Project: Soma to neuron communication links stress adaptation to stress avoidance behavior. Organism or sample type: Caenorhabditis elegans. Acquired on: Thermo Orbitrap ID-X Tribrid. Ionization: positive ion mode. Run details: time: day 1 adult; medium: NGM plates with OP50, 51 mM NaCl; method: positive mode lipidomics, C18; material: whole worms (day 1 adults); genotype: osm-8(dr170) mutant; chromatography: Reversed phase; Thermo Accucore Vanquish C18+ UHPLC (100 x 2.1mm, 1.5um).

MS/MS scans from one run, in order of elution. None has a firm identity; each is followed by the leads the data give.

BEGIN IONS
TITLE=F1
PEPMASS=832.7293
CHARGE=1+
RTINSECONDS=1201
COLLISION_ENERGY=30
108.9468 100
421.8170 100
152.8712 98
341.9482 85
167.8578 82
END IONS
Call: Ion formula probably C52H96NO6+. What was isolated is the M+2 isotope of that ion.

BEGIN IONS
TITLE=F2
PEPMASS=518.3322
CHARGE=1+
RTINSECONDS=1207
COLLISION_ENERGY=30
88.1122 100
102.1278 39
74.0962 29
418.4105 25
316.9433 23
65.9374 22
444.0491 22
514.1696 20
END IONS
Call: Low-mass fragments fit 102.1278 C6H16N+, 88.1122 C5H14N+, 74.0962 C4H12N+. Candidate ion formulas, none certain: C26H48NO9+ 0.62. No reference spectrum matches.

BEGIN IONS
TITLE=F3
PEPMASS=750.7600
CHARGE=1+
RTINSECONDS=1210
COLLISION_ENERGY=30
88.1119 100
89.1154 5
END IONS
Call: Low-mass fragments fit 88.1119 C5H14N+. Candidate ion formulas, none certain: C51H96N3+ 0.20. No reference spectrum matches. The spectrum may be mixed.
